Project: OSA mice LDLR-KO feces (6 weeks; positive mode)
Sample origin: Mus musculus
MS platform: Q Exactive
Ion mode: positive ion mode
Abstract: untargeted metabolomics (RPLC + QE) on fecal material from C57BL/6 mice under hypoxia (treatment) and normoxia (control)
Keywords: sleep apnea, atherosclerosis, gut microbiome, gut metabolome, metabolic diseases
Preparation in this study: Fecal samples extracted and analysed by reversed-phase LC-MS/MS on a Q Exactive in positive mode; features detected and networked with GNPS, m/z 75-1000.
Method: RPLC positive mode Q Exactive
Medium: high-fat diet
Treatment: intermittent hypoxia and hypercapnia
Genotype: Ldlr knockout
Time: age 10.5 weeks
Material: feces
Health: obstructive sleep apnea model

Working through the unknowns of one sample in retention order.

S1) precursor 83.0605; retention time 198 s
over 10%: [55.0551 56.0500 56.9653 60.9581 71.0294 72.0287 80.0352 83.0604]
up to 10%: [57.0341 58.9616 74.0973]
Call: Composition C4H7N2+; not identified further. This scan alone may not settle the call.

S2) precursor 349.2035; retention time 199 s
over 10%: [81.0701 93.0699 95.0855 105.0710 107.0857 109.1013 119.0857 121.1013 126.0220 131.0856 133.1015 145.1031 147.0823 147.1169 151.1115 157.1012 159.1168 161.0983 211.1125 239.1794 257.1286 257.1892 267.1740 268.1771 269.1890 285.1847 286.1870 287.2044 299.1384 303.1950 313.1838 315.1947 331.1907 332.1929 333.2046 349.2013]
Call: Tentative composition C20H29O5+.
Peak formulas, by exact mass: 349.2013: C20H29O5+ precursor; 331.1907: C20H27O4+ (H2O lost); 303.1950: C19H27O3+ (CH2O2 lost); 285.1847: C19H25O2+ (CH2O2 + H2O lost); 269.1890: C19H25O+ (CH4O4 lost); 267.1740: C19H23O+ (CH6O4 lost); 257.1892: C18H25O+ (C2H4O4 lost); 239.1794: C18H23+ (C2H6O5 lost); 159.1168: C12H15+ (C8H14O5 lost); 157.1012: C12H13+ (C8H16O5 lost); 151.1115: C10H15O+ (C10H14O4 lost); 147.1169: C11H15+; 133.1015: C10H13+; 131.0856: C10H11+; 121.1013: C9H13+; 119.0857: C9H11+; 109.1013: C8H13+; 107.0857: C8H11+; 105.0710: C8H9+; 95.0855: C7H11+; 93.0699: C7H9+; 81.0701: C6H9+

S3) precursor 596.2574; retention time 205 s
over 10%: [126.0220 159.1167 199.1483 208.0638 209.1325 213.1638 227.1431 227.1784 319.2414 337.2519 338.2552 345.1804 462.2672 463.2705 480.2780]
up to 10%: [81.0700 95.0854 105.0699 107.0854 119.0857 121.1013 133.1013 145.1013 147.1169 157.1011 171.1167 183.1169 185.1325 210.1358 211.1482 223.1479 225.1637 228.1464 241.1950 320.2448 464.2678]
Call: Tentatively 3-Sulfocholyltaurine, CC(CCC(=O)NCCS(=O)(=O)O)C1CCC2C3C(O)CC4CC(OS(=O)(=O)O)CCC4(C)C3CC(O)C12C or a related isomer (C26H45NO10S2, [M+H]+). Likely class: Steroids and steroid derivatives.
Candidates for C26H45NO10S2 [M+H]+, with the chance of each: 3-Sulfocholyltaurine, CC(CCC(=O)NCCS(=O)(=O)O)C1CCC2C3C(O)CC4CC(OS(=O)(=O)O)CCC4(C)C3CC(O)C12C: 0.40; CC(CCC(=O)NCCS(=O)(=O)O)C1CCC2C3C(OS(=O)(=O)O)CC4CC(O)CCC4(C)C3CC(O)C12C: 0.13; CC(CCC(=O)NCCS(=O)(=O)O)C1CCC2C3C(OS(=O)(=O)O)C(O)C4CC(O)CCC4(C)C3CCC12C: 0.06; something else: 0.41
Peak formulas, by exact mass: 480.2780: C22H42NO10+ (C4H4S2 lost); 462.2672: C22H40NO9+ (C4H6OS2 lost); 337.2519: C24H33O+; 319.2414: C24H31+; 241.1950: C18H25+; 227.1784: C17H23+; 227.1431: C16H19O+; 225.1637: C17H21+; 223.1479: C17H19+; 213.1638: C16H21+; 211.1482: C16H19+; 209.1325: C16H17+; 208.0638: C7H14NO4S+; 199.1483: C15H19+; 185.1325: C14H17+; 183.1169: C14H15+; 171.1167: C13H15+; 159.1167: C12H15+; 157.1011: C12H13+; 147.1169: C11H15+; 145.1013: C11H13+; 133.1013: C10H13+; 126.0220: C2H8NO3S+; 121.1013: C9H13+; 119.0857: C9H11+; 107.0854: C8H11+; 105.0699: C8H9+; 95.0854: C7H11+; 81.0700: C6H9+

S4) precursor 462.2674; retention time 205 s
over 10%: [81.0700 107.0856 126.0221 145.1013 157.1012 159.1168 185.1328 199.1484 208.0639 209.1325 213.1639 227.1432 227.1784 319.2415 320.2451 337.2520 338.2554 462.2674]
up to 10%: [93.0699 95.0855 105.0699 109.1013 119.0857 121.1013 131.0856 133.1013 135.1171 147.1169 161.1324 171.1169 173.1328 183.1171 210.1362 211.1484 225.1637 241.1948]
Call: Tentative composition C26H40NO4S+.
Peak formulas, by exact mass: 462.2674: C26H40NO4S+ precursor; 337.2520: C24H33O+ (C2H7NO3S lost); 319.2415: C24H31+ (C2H9NO4S lost); 241.1948: C18H25+; 227.1784: C17H23+; 227.1432: C16H19O+; 225.1637: C17H21+; 213.1639: C16H21+; 211.1484: C16H19+; 209.1325: C16H17+; 208.0639: C7H14NO4S+; 199.1484: C15H19+; 185.1328: C14H17+; 183.1171: C14H15+; 173.1328: C13H17+; 171.1169: C13H15+; 161.1324: C12H17+; 159.1168: C12H15+; 157.1012: C12H13+; 147.1169: C11H15+; 145.1013: C11H13+; 135.1171: C10H15+; 133.1013: C10H13+; 131.0856: C10H11+; 126.0221: C2H8NO3S+; 121.1013: C9H13+; 119.0857: C9H11+; 109.1013: C8H13+; 107.0856: C8H11+; 105.0699: C8H9+; 95.0855: C7H11+; 93.0699: C7H9+; 81.0700: C6H9+

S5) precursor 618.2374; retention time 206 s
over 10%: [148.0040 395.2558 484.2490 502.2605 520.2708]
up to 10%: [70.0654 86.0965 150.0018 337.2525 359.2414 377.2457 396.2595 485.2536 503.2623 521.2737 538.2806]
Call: Tentatively 3-Sulfocholyltaurine, CC(CCC(=O)NCCS(=O)(=O)O)C1CCC2C3C(O)CC4CC(OS(=O)(=O)O)CCC4(C)C3CC(O)C12C or a related isomer (C26H45NO10S2, [M+Na]+).
Candidates for C26H45NO10S2 [M+Na]+, with the chance of each: 3-Sulfocholyltaurine, CC(CCC(=O)NCCS(=O)(=O)O)C1CCC2C3C(O)CC4CC(OS(=O)(=O)O)CCC4(C)C3CC(O)C12C: 0.14; CC(CCC(=O)NCCS(=O)(=O)O)C1CCC2C3C(OS(=O)(=O)O)CC4CC(O)CCC4(C)C3CC(O)C12C: 0.09; CC(CCC(=O)NCCS(=O)(=O)O)C1CCC2C3C(OS(=O)(=O)O)C(O)C4CC(O)CCC4(C)C3CCC12C: 0.07; something else: 0.70
Peak formulas, by exact mass: 538.2806: C26H45NNaO7S+ (SO3 lost); 520.2708: C26H43NNaO6S+ (H2O4S lost); 86.0965: C5H12N+

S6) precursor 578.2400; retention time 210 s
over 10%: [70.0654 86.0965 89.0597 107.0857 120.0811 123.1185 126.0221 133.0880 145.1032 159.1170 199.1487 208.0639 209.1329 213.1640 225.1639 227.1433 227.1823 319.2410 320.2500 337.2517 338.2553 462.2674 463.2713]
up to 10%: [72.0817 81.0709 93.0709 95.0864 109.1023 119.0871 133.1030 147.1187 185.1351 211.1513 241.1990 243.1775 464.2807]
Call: Tentatively 3-Sulfocholyltaurine, CC(CCC(=O)NCCS(=O)(=O)O)C1CCC2C3C(O)CC4CC(OS(=O)(=O)O)CCC4(C)C3CC(O)C12C or a related isomer (C26H45NO10S2, [M+H-H2O]+).
Candidates, with the chance of each: 3-Sulfocholyltaurine, CC(CCC(=O)NCCS(=O)(=O)O)C1CCC2C3C(O)CC4CC(OS(=O)(=O)O)CCC4(C)C3CC(O)C12C as [M+H-H2O]+: 0.20; CC(CCC(=O)NCCS(=O)(=O)O)C1CCC2C3C(OS(=O)(=O)O)CC4CC(O)CCC4(C)C3CC(O)C12C as [M+H-H2O]+: 0.07; CC(CCC(=O)NCCS(=O)(=O)O)C1CCC2C3C(O)C=C4CC(OS(=O)(=O)O)CCC4(C)C3CCC12C as [M+H]+: 0.06; something else: 0.67
Peak formulas, by exact mass: 462.2674: C22H40NO9+ (C4H4S2 lost); 337.2517: C24H33O+; 320.2500: C24H32+•; 319.2410: C24H31+; 243.1775: C14H27OS+; 241.1990: C15H29S+; 227.1823: C14H27S+; 227.1433: C16H19O+; 225.1639: C17H21+; 213.1640: C16H21+; 211.1513: C13H23S+; 209.1329: C16H17+; 208.0639: C7H14NO4S+; 199.1487: C15H19+; 185.1351: C11H21S+; 159.1170: C12H15+; 133.0880: C9H11N+•; 126.0221: C2H8NO3S+; 120.0811: C8H10N+; 109.1023: C8H13+; 107.0857: C8H11+; 95.0864: C7H11+; 93.0709: C7H9+; 89.0597: C4H9O2+; 86.0965: C5H12N+; 81.0709: C6H9+; 72.0817: C4H10N+; 70.0654: C4H8N+

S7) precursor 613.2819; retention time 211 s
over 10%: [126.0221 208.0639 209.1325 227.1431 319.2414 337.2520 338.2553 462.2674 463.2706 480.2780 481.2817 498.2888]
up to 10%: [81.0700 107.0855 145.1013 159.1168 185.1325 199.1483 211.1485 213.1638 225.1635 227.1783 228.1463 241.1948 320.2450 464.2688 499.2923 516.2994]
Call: Tentatively 3-Sulfocholyltaurine, CC(CCC(=O)NCCS(=O)(=O)O)C1CCC2C3C(O)CC4CC(OS(=O)(=O)O)CCC4(C)C3CC(O)C12C or a related isomer (C26H45NO10S2, [M+NH4]+).
Candidates for C26H45NO10S2 [M+NH4]+, with the chance of each: 3-Sulfocholyltaurine, CC(CCC(=O)NCCS(=O)(=O)O)C1CCC2C3C(O)CC4CC(OS(=O)(=O)O)CCC4(C)C3CC(O)C12C: 0.28; CC(CCC(=O)NCCS(=O)(=O)O)C1CCC2C3C(OS(=O)(=O)O)CC4CC(O)CCC4(C)C3CC(O)C12C: 0.14; CC(CCC(=O)NCCS(=O)(=O)O)C1CCC2C3C(O)CC4CC(O)CCC4(C)C3CC(OS(=O)(=O)O)C12C (in silico): 0.03; something else: 0.55
Peak formulas, by exact mass: 516.2994: C26H46NO7S+ (H3NO3S lost); 498.2888: C23H48NO6S2+ (C3HNO4 lost); 480.2780: C22H42NO10+ (C4H7NS2 lost); 464.2688: C22H42NO7S+ (C4H7NO3S lost); 462.2674: C22H40NO9+ (C4H9NOS2 lost); 241.1948: C18H25+; 227.1783: C17H23+; 227.1431: C16H19O+; 225.1635: C17H21+; 213.1638: C16H21+; 211.1485: C16H19+; 208.0639: C7H14NO4S+; 199.1483: C15H19+; 185.1325: C14H17+; 159.1168: C12H15+; 126.0221: C2H8NO3S+; 107.0855: C8H11+

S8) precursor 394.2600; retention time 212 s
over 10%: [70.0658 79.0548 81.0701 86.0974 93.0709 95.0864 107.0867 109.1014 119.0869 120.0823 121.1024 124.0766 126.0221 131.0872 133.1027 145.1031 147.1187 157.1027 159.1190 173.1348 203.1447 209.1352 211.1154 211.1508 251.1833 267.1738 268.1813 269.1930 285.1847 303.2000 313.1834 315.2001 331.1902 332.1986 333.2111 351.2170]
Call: Composition C22H36NO5+; not identified further. This scan alone may not settle the call.
Peak formulas, by exact mass: 351.2170: C20H31O5+ (C2H5N lost); 332.1986: C20H28O4+•; 331.1902: C20H27O4+ (C2H9NO lost); 303.2000: C22H25N+•; 285.1847: C19H25O2+ (C3H11NO3 lost); 268.1813: C19H24O+•; 267.1738: C19H23O+ (C3H13NO4 lost); 109.1014: C8H13+; 107.0867: C8H11+; 95.0864: C7H11+; 93.0709: C7H9+; 81.0701: C6H9+; 79.0548: C6H7+

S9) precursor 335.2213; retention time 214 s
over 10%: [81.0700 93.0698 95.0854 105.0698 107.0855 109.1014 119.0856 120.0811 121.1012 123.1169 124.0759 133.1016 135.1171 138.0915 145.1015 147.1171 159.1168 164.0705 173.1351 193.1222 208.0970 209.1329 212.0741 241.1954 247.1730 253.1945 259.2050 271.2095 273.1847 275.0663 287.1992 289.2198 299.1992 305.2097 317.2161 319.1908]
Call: Neutral losses: CH2O to 305.2097, 2 H2O to 299.1992. Small ions: 159.1168 C12H15+, 147.1171 C11H15+, 145.1015 C11H13+, 135.1171 C10H15+, 133.1016 C10H13+, 123.1169 C9H15+, 121.1012 C9H13+, 120.0811 C8H10N+, 119.0856 C9H11+, 109.1014 C8H13+, 107.0855 C8H11+, 105.0698 C8H9+, 95.0854 C7H11+, 93.0698 C7H9+, 81.0700 C6H9+. Often a marker: 120.0811 (phenylalanine immonium); isomers are possible. No confident formula. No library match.

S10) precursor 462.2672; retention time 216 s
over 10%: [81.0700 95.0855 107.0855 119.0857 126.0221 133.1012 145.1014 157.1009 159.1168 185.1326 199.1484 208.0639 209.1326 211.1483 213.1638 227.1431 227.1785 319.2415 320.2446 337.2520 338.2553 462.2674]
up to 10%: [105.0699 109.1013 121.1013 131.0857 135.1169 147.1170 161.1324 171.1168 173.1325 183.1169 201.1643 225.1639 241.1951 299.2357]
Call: Tentative composition C26H40NO4S+.
Peak formulas, by exact mass: 462.2674: C26H40NO4S+ precursor; 337.2520: C24H33O+ (C2H7NO3S lost); 319.2415: C24H31+ (C2H9NO4S lost); 299.2357: C21H31O+ (C5H9NO3S lost); 241.1951: C18H25+; 227.1785: C17H23+; 227.1431: C16H19O+; 225.1639: C17H21+; 213.1638: C16H21+; 211.1483: C16H19+; 209.1326: C16H17+; 208.0639: C7H14NO4S+; 201.1643: C15H21+; 199.1484: C15H19+; 185.1326: C14H17+; 183.1169: C14H15+; 173.1325: C13H17+; 171.1168: C13H15+; 161.1324: C12H17+; 159.1168: C12H15+; 157.1009: C12H13+; 147.1170: C11H15+; 145.1014: C11H13+; 135.1169: C10H15+; 133.1012: C10H13+; 131.0857: C10H11+; 126.0221: C2H8NO3S+; 121.1013: C9H13+; 119.0857: C9H11+; 109.1013: C8H13+; 107.0855: C8H11+; 105.0699: C8H9+; 95.0855: C7H11+; 81.0700: C6H9+

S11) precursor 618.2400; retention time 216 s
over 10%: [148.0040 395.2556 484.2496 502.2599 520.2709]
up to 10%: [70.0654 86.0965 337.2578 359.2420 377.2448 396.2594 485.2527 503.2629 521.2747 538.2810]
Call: Tentatively 3-Sulfocholyltaurine, CC(CCC(=O)NCCS(=O)(=O)O)C1CCC2C3C(O)CC4CC(OS(=O)(=O)O)CCC4(C)C3CC(O)C12C or a related isomer (C26H45NO10S2, [M+Na]+). Likely class: Steroids and steroid derivatives.
Candidates for C26H45NO10S2 [M+Na]+, with the chance of each: 3-Sulfocholyltaurine, CC(CCC(=O)NCCS(=O)(=O)O)C1CCC2C3C(O)CC4CC(OS(=O)(=O)O)CCC4(C)C3CC(O)C12C: 0.14; CC(CCC(=O)NCCS(=O)(=O)O)C1CCC2C3C(OS(=O)(=O)O)CC4CC(O)CCC4(C)C3CC(O)C12C: 0.09; CC(CCC(=O)NCCS(=O)(=O)O)C1CCC2C3C(OS(=O)(=O)O)C(O)C4CC(O)CCC4(C)C3CCC12C: 0.07; something else: 0.70
Peak formulas, by exact mass: 538.2810: C26H45NNaO7S+ (SO3 lost); 520.2709: C26H43NNaO6S+ (H2O4S lost); 86.0965: C5H12N+; 70.0654: C4H8N+

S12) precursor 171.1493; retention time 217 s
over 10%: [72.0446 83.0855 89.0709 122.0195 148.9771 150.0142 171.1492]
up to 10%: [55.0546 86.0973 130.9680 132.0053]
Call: [M+H]+ of C9H18N2O; best candidate, uncertain: 3-Cyclohexyl-1,1-dimethylurea, CN(C)C(=O)NC1CCCCC1. Likely class: Organic carbonic acids and derivatives.
Candidates for C9H18N2O [M+H]+, with the chance of each: 3-Cyclohexyl-1,1-dimethylurea, CN(C)C(=O)NC1CCCCC1: 0.63; something else: 0.37
Peak formulas, by exact mass: 171.1492: C9H19N2O+ precursor; 89.0709: C3H9N2O+ (C6H10 lost); 86.0973: C5H12N+ (C4H7NO lost); 83.0855: C6H11+ (C3H8N2O lost); 72.0446: C3H6NO+ (C6H13N lost); 55.0546: C4H7+ (C5H12N2O lost)

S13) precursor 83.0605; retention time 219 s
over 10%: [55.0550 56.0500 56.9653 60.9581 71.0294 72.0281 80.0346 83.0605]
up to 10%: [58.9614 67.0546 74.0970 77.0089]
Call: Composition C4H7N2+; not identified further. This scan alone may not settle the call. Much of the strong signal is not assigned to this ion.

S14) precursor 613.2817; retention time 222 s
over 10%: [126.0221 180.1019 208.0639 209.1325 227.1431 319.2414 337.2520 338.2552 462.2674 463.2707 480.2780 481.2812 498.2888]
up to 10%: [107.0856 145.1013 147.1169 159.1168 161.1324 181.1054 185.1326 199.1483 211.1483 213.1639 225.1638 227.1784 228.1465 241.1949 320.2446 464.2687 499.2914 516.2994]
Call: Tentatively 3-Sulfocholyltaurine, CC(CCC(=O)NCCS(=O)(=O)O)C1CCC2C3C(O)CC4CC(OS(=O)(=O)O)CCC4(C)C3CC(O)C12C or a related isomer (C26H45NO10S2, [M+NH4]+). Likely class: Steroids and steroid derivatives.
Candidates for C26H45NO10S2 [M+NH4]+, with the chance of each: 3-Sulfocholyltaurine, CC(CCC(=O)NCCS(=O)(=O)O)C1CCC2C3C(O)CC4CC(OS(=O)(=O)O)CCC4(C)C3CC(O)C12C: 0.28; CC(CCC(=O)NCCS(=O)(=O)O)C1CCC2C3C(OS(=O)(=O)O)CC4CC(O)CCC4(C)C3CC(O)C12C: 0.14; CC(CCC(=O)NCCS(=O)(=O)O)C1CCC2C3C(O)CC4CC(O)CCC4(C)C3CC(OS(=O)(=O)O)C12C (in silico): 0.03; something else: 0.55
Peak formulas, by exact mass: 516.2994: C26H46NO7S+ (H3NO3S lost); 498.2888: C23H48NO6S2+ (C3HNO4 lost); 480.2780: C22H42NO10+ (C4H7NS2 lost); 464.2687: C22H42NO7S+ (C4H7NO3S lost); 462.2674: C22H40NO9+ (C4H9NOS2 lost); 241.1949: C18H25+; 227.1784: C17H23+; 227.1431: C16H19O+; 225.1638: C17H21+; 213.1639: C16H21+; 208.0639: C7H14NO4S+; 199.1483: C15H19+; 180.1019: C10H14NO2+; 159.1168: C12H15+; 126.0221: C2H8NO3S+

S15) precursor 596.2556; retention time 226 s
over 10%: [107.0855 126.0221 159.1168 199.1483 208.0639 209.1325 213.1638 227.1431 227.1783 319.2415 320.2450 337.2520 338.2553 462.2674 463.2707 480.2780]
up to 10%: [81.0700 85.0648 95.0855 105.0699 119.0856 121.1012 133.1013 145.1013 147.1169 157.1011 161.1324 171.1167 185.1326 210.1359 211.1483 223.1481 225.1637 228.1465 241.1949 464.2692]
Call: Tentatively 3-Sulfocholyltaurine, CC(CCC(=O)NCCS(=O)(=O)O)C1CCC2C3C(O)CC4CC(OS(=O)(=O)O)CCC4(C)C3CC(O)C12C or a related isomer (C26H45NO10S2, [M+H]+). Likely class: Steroids and steroid derivatives.
Candidates for C26H45NO10S2 [M+H]+, with the chance of each: 3-Sulfocholyltaurine, CC(CCC(=O)NCCS(=O)(=O)O)C1CCC2C3C(O)CC4CC(OS(=O)(=O)O)CCC4(C)C3CC(O)C12C: 0.40; CC(CCC(=O)NCCS(=O)(=O)O)C1CCC2C3C(OS(=O)(=O)O)CC4CC(O)CCC4(C)C3CC(O)C12C: 0.13; CC(CCC(=O)NCCS(=O)(=O)O)C1CCC2C3C(OS(=O)(=O)O)C(O)C4CC(O)CCC4(C)C3CCC12C: 0.06; something else: 0.41
Peak formulas, by exact mass: 480.2780: C22H42NO10+ (C4H4S2 lost); 462.2674: C22H40NO9+ (C4H6OS2 lost); 337.2520: C24H33O+; 319.2415: C24H31+; 241.1949: C18H25+; 227.1783: C17H23+; 227.1431: C16H19O+; 225.1637: C17H21+; 223.1481: C17H19+; 213.1638: C16H21+; 211.1483: C16H19+; 209.1325: C16H17+; 208.0639: C7H14NO4S+; 199.1483: C15H19+; 185.1326: C14H17+; 171.1167: C13H15+; 161.1324: C12H17+; 159.1168: C12H15+; 157.1011: C12H13+; 147.1169: C11H15+; 145.1013: C11H13+; 133.1013: C10H13+; 126.0221: C2H8NO3S+; 121.1012: C9H13+; 119.0856: C9H11+; 107.0855: C8H11+; 105.0699: C8H9+; 95.0855: C7H11+; 85.0648: C5H9O+; 81.0700: C6H9+

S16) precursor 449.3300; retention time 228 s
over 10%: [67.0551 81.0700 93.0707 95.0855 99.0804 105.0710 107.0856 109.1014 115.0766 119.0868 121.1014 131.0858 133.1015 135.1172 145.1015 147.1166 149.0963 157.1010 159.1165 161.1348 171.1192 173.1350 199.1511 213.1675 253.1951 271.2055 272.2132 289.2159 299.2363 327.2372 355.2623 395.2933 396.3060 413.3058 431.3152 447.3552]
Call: Small ions: 159.1165 C12H15+, 157.1010 C12H13+, 147.1166 C11H15+, 145.1015 C11H13+, 135.1172 C10H15+, 133.1015 C10H13+, 131.0858 C10H11+, 121.1014 C9H13+, 109.1014 C8H13+, 107.0856 C8H11+, 105.0710 C8H9+, 95.0855 C7H11+, 93.0707 C7H9+, 81.0700 C6H9+, 67.0551 C5H7+. No confident formula. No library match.
